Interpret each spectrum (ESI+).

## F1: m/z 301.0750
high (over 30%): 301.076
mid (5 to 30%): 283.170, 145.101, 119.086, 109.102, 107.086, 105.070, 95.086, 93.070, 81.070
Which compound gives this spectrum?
Tentative composition C18H15NaOP+. Another ion of the same compound would help confirm this. Retention time: 504 s.

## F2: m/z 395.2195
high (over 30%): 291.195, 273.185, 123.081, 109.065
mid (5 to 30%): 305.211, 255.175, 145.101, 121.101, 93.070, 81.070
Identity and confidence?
Low-mass fragments fit 145.101 C11H13+, 123.081 C8H11O+, 121.101 C9H13+, 109.065 C7H9O+, 93.070 C7H9+, 81.070 C6H9+. Ranked ion formulas (unconfirmed): C23H32NaO4+ (score 0.13, explains 100%). Retention time: 504 s.

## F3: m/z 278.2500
high (over 30%): 278.248 [precursor], 233.190 [C16H25O+ (loss of C2H7N)]
low (up to 5%): 163.112 [C11H15O+ (loss of C7H17N)], 162.104
What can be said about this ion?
Tentative composition C18H32NO+. Retention time: 506 s.

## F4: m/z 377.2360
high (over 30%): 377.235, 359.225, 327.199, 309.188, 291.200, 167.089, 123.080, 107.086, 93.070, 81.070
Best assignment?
Mass differences fit H2O to 359.225. Ranked ion formulas (unconfirmed): C19H37O5S+ (score 0.64, explains 91%). The first would be C19H36O5S as [M+H]+. Under C19H37O5S+: main product ions: 359.225 C19H35O4S+, 327.199 C18H31O3S+, 309.188 C18H29O2S+, 167.089 C10H15S+, 123.080 C8H11O+, 107.086 C8H11+, 93.070 C7H9+, 81.070 C6H9+. Retention time: 506 s.

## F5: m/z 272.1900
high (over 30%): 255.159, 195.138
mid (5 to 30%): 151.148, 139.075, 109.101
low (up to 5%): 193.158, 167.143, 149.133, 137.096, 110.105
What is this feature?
Low-mass fragments fit 151.148 C11H19+, 109.101 C8H13+. Retention time: 507 s.

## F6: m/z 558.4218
high (over 30%): 175.133 [C9H19O3+], 117.091 [C6H13O2+]
mid (5 to 30%): 447.346, 233.175 [C12H25O4+], 225.196, 115.075 [C6H11O2+]
low (up to 5%): 226.200, 219.188, 101.096 [C6H13O+], 99.081 [C6H11O+]
Best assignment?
Tentatively PPG (9), CC(O)COC(C)COC(C)COC(C)COC(C)COC(C)COC(C)COC(C)COC(C)CO (C27H56O10, [M+NH4]+). Likely class: Organooxygen compounds. Retention time: 508 s.
Ranked candidates for C27H56O10 [M+NH4]+: PPG (9), CC(O)COC(C)COC(C)COC(C)COC(C)COC(C)COC(C)COC(C)COC(C)CO, p=67%; none of these, p=33%

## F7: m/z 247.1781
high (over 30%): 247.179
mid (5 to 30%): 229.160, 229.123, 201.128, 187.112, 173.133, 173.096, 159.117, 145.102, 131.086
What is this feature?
Tentative composition C13H24N2NaO+. Another ion of the same compound would help confirm this. Retention time: 509 s.

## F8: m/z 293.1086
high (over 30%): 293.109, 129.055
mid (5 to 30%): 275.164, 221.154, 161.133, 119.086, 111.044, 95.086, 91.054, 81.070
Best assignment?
Low-mass fragments fit 91.054 C7H7+, 81.070 C6H9+. Retention time: 511 s.

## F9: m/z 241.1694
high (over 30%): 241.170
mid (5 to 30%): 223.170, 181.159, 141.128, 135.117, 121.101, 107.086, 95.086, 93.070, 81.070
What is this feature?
Low-mass fragments fit 135.117 C10H15+, 121.101 C9H13+, 107.086 C8H11+, 95.086 C7H11+, 93.070 C7H9+, 81.070 C6H9+. Retention time: 512 s.

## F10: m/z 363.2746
high (over 30%): 309.242 [C19H33O3+ (loss of 3 H2O)], 295.226, 277.216 [C18H29O2+ (loss of CH10O4)], 149.096 [C10H13O+], 121.101 [C9H13+], 113.096 [C7H13O+], 107.086 [C8H11+], 95.086 [C7H11+], 85.101 [C6H13+], 81.070 [C6H9+]
Annotation?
[M+H]+ of C19H38O6; a weak lead is methyl 9,10,12,13-tetrahydroxyoctadecanoate, CCCCCC(O)C(O)CC(O)C(O)CCCCCCCC(=O)OC or something close to it. Retention time: 513 s.
Ranked candidates for C19H38O6 [M+H]+: methyl 9,10,12,13-tetrahydroxyoctadecanoate, CCCCCC(O)C(O)CC(O)C(O)CCCCCCCC(=O)OC, p=22%; none of these, p=78%

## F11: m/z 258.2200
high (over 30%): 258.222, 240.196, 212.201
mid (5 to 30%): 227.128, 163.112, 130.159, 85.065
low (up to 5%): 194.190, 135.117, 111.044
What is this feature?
Low-mass fragments fit 130.159 C8H20N+. Retention time: 515 s.

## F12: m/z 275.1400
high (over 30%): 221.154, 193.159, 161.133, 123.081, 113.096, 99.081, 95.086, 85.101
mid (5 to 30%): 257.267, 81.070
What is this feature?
Low-mass fragments fit 161.133 C12H17+, 123.081 C8H11O+, 113.096 C7H13O+, 99.081 C6H11O+, 95.086 C7H11+, 85.101 C6H13+, 81.070 C6H9+. Retention time: 522 s.

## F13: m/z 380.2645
high (over 30%): 363.180, 291.196 [C18H27O3+ (loss of H11NO4)], 173.081 [C8H13O4+]
mid (5 to 30%): 345.170, 331.155, 317.176, 189.148 [C10H21O3+ (loss of C8H17NO4)], 129.055 [C6H9O3+], 101.060 [C5H9O2+], 99.044 [C5H7O2+]
Best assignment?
Tentative composition C18H38NO7+. Retention time: 523 s.
Ranked candidates for C18H34O7 [M+NH4]+: 6-[2-[2-(2-hexoxyethoxy)ethoxy]ethoxy]-6-oxohexanoic acid, CCCCCCOCCOCCOCCOC(=O)CCCCC(=O)O, p=44%; 6-[1-(1,1-dibutoxyethoxy)ethoxy]-6-oxohexanoic acid, CCCCOC(C)(OCCCC)OC(C)OC(=O)CCCCC(=O)O, p=3%; none of these, p=53%

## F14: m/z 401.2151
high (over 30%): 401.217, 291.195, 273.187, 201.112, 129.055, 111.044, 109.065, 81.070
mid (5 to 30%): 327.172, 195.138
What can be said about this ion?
The ion at 201.112 would be the monomer if this is a proton-bound dimer. Low-mass fragments fit 129.055 C6H9O3+, 111.044 C6H7O2+, 109.065 C7H9O+, 81.070 C6H9+. Retention time: 523 s.

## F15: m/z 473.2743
high (over 30%): 473.278 [precursor], 401.217 [C20H33O8+ (loss of C4H8O)], 201.112 [C10H17O4+], 129.055 [C6H9O3+], 111.044 [C6H7O2+]
mid (5 to 30%): 255.159 [C14H23O4+], 183.102 [C10H15O3+], 147.065 [C6H11O4+], 101.060 [C5H9O2+], 83.049 [C5H7O+]
Identity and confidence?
Tentative composition C24H41O9+. Another ion of the same compound would help confirm this. Retention time: 524 s.

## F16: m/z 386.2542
high (over 30%): 207.101 [C12H15O3+ (loss of C8H21NO3)], 177.127 [C12H17O+ (*Cc1cc(C)c(O)c(C(C)(C)C)c1)], 121.065 [C8H9O+], 87.044 [C4H7O2+]
mid (5 to 30%): 313.164 [C16H25O6+ (*c1cc(CCC(=O)OCCOCCOCCO)cc(C)c1O)], 263.164, 163.075 [C10H11O2+]
low (up to 5%): 219.138, 133.086 [C6H13O3+ (*CCOCCOCCO)], 89.060
Annotation?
Likely Cc1cc(CCC(=O)OCCOCCOCCO)cc(C(C)(C)C)c1O (C20H32O6, [M+NH4]+). Retention time: 527 s.
Ranked candidates for C20H32O6 [M+NH4]+: Cc1cc(CCC(=O)OCCOCCOCCO)cc(C(C)(C)C)c1O, p=80%; none of these, p=20%

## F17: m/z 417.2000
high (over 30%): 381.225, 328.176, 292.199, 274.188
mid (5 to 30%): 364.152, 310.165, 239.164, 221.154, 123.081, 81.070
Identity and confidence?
Low-mass fragments fit 123.081 C8H11O+, 81.070 C6H9+. Retention time: 528 s.

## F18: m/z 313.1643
high (over 30%): 207.102 [C12H15O3+ (loss of C4H10O3)], 121.065 [C8H9O+ (loss of C8H16O5)], 87.044 [C4H7O2+]
mid (5 to 30%): 313.162 [precursor], 277.216
low (up to 5%): 95.086, 93.070, 89.060
Best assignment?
Likely formula C16H24O6 ([M+H]+, ion C16H25O6+). Retention time: 528 s.
Ranked candidates for C16H24O6 [M+H]+: COc1ccc(CCC(=O)OCCOCCOCCO)cc1 (in silico), p=16%; none of these, p=84%

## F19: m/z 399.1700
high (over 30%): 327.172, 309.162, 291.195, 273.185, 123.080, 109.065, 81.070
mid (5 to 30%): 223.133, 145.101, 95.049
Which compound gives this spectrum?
Low-mass fragments fit 145.101 C11H13+, 123.080 C8H11O+, 109.065 C7H9O+, 95.049 C6H7O+, 81.070 C6H9+. Retention time: 529 s.

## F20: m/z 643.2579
high (over 30%): 643.257 [precursor], 281.100 [C12H18NaO6+]
mid (5 to 30%): 557.221 [C24H38NaO13+ (loss of C4H6O2)], 471.184 [C20H32NaO11+ (loss of C8H12O4)], 453.173 [C20H30NaO10+ (loss of C8H14O5)], 385.147 [C16H26NaO9+], 367.137 [C16H24NaO8+], 299.110 [C12H20NaO7+], 213.074 [C8H14NaO5+], 195.063 [C8H12NaO4+]
Identity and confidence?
Likely CC(O)CC(=O)OC(C)CC(=O)OC(C)CC(=O)OC(C)CC(=O)OC(C)CC(=O)OC(C)CC(=O)OC(C)CC(=O)O (C28H44O15, [M+Na]+). Retention time: 529 s.
Ranked candidates for C28H44O15 [M+Na]+: CC(O)CC(=O)OC(C)CC(=O)OC(C)CC(=O)OC(C)CC(=O)OC(C)CC(=O)OC(C)CC(=O)OC(C)CC(=O)O, p=79%; none of these, p=21%

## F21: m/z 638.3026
high (over 30%): 155.070 [C8H11O3+]
mid (5 to 30%): 345.155 [C16H25O8+], 259.118 [C12H19O6+], 241.107 [C12H17O5+], 191.092 [C8H15O5+], 173.081 [C8H13O4+], 87.044 [C4H7O2+]
low (up to 5%): 431.192, 363.163, 277.128
Annotation?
Likely CC(O)CC(=O)OC(C)CC(=O)OC(C)CC(=O)OC(C)CC(=O)OC(C)CC(=O)OC(C)CC(=O)OC(C)CC(=O)O (C28H44O15, [M+NH4]+). Likely class: Carboxylic acids and derivatives. Retention time: 530 s.
Ranked candidates for C28H44O15 [M+NH4]+: CC(O)CC(=O)OC(C)CC(=O)OC(C)CC(=O)OC(C)CC(=O)OC(C)CC(=O)OC(C)CC(=O)OC(C)CC(=O)O, p=75%; none of these, p=25%

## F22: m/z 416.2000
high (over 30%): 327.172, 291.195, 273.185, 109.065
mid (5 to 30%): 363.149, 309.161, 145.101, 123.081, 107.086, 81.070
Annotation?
Low-mass fragments fit 145.101 C11H13+, 123.081 C8H11O+, 109.065 C7H9O+, 107.086 C8H11+, 81.070 C6H9+. Ranked ion formulas (unconfirmed): C22H30N3O3S+ (score 0.43, explains 89%). Retention time: 531 s.

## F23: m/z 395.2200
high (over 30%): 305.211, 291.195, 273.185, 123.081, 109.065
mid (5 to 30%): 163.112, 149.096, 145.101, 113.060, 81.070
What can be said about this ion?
Low-mass fragments fit 163.112 C11H15O+, 149.096 C10H13O+, 145.101 C11H13+, 123.081 C8H11O+, 113.060 C6H9O2+, 109.065 C7H9O+, 81.070 C6H9+. Retention time: 533 s.

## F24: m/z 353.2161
high (over 30%): 307.209 [C19H31OS+ (loss of CH2O2)]
mid (5 to 30%): 257.227 [C19H29+ (loss of CH4O3S)], 249.185 [C16H25O2+ (loss of C4H8OS)], 231.211 [C17H27+ (loss of C3H6O3S)], 149.133 [C11H17+], 135.117 [C10H15+], 123.117 [C9H15+], 121.101 [C9H13+], 109.101 [C8H13+], 95.086 [C7H11+]
What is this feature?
Likely formula C20H32O3S ([M+H]+, ion C20H33O3S+). Retention time: 538 s.

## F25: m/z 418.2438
high (over 30%): 291.195 [C18H27O3+ (loss of C2H9NO5)], 273.185 [C18H25O2+ (loss of C2H11NO6)]
mid (5 to 30%): 365.145, 329.170, 327.172, 145.101 [C11H13+], 109.065 [C7H9O+], 107.086 [C8H11+], 88.076 [C4H10NO+], 81.070 [C6H9+]
Annotation?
Tentative composition C20H36NO8+. Retention time: 541 s.

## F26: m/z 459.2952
high (over 30%): 313.237 [C18H33O4+ (loss of C6H10O4)], 295.227 [C18H31O3+ (loss of C6H12O5)], 277.216 [C18H29O2+ (loss of C6H14O6)], 165.128 [C11H17O+], 121.101 [C9H13+], 113.096 [C7H13O+], 85.101 [C6H13+]
mid (5 to 30%): 185.117 [C10H17O3+], 139.112 [C9H15O+], 95.086 [C7H11+]
What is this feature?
Tentative composition C24H43O8+. Another ion of the same compound would help confirm this. Retention time: 544 s.

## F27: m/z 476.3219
high (over 30%): 313.237 [C18H33O4+ (loss of C6H13NO4)], 295.227 [C18H31O3+ (loss of C6H15NO5)], 277.216, 113.096 [C7H13O+], 85.101 [C6H13+]
mid (5 to 30%): 185.117 [C10H17O3+], 165.128 [C11H17O+], 139.112 [C9H15O+], 121.101 [C9H13+], 95.086 [C7H11+]
What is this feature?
Likely formula C24H42O8 ([M+NH4]+, ion C24H46NO8+). Retention time: 545 s.

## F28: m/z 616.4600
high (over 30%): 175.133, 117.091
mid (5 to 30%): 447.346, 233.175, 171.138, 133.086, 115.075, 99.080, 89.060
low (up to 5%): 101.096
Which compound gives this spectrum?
Low-mass fragments fit 171.138 C10H19O2+, 133.086 C6H13O3+, 117.091 C6H13O2+, 115.075 C6H11O2+, 99.080 C6H11O+, 89.060 C4H9O2+. Ranked ion formulas (unconfirmed): C34H66NO6S+ (score 0.26, explains 88%). Retention time: 549 s.

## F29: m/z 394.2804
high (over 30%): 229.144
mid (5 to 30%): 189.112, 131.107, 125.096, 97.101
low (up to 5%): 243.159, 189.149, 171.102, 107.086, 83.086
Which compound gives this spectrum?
Low-mass fragments fit 131.107 C7H15O2+, 125.096 C8H13O+, 97.101 C7H13+. Ranked ion formulas (unconfirmed): C19H40NO7+ (score 0.09, explains 59%). Retention time: 551 s.

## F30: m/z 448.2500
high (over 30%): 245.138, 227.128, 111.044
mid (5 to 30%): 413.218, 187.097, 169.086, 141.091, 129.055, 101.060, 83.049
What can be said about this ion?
Low-mass fragments fit 169.086 C9H13O3+, 141.091 C8H13O2+, 129.055 C6H9O3+, 111.044 C6H7O2+, 101.060 C5H9O2+, 83.049 C5H7O+. Retention time: 552 s.

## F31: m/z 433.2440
high (over 30%): 273.170 [C14H25O5+ (loss of C7H12O4)], 215.128 [C11H19O4+], 111.044 [C6H7O2+]
mid (5 to 30%): 395.168, 201.112 [C10H17O4+], 161.081 [C7H13O4+], 143.071 [C7H11O3+], 129.055 [C6H9O3+], 101.060 [C5H9O2+], 81.070 [C6H9+]
What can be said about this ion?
Likely formula C21H36O9 ([M+H]+, ion C21H37O9+). Retention time: 552 s.

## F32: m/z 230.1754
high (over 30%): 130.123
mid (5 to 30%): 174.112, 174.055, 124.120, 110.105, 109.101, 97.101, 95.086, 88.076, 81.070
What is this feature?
Ranked ion formulas (unconfirmed): C12H24NO3+ (score 0.62, explains 77%). The first would be C12H23NO3 as [M+H]+. Under C12H24NO3+: main product ions: 174.112 C8H16NO3+, 130.123 C7H16NO+, 109.101 C8H13+, 97.101 C7H13+, 95.086 C7H11+, 88.076 C4H10NO+, 81.070 C6H9+. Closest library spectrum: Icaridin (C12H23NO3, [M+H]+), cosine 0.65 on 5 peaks; too weak to name it. Retention time: 553 s.

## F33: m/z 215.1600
high (over 30%): 215.158 [precursor], 116.053 [C5H10NS+ (loss of C6H13N)], 83.086 [C6H11+ (loss of C5H12N2S)]
mid (5 to 30%): 142.069 [C7H12NS+ (loss of C4H11N)], 88.022 [C3H6NS+ (loss of C8H17N)]
Annotation?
Likely formula C11H22N2S ([M+H]+, ion C11H23N2S+). Retention time: 554 s.

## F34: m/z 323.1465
high (over 30%): 323.147 [precursor]
mid (5 to 30%): 251.125 [C12H20NaO4+ (loss of C3H4O2)]
low (up to 5%): 245.154, 193.013, 121.102 [C9H13+], 119.086 [C9H11+], 109.102 [C8H13+], 107.086 [C8H11+], 95.086 [C7H11+], 93.070 [C7H9+]
Identity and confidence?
Tentative composition C15H24NaO6+. This scan alone may not settle the call. Retention time: 557 s.

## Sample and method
Source given for the study: environmental samples
Instrument: Q Exactive
Sample: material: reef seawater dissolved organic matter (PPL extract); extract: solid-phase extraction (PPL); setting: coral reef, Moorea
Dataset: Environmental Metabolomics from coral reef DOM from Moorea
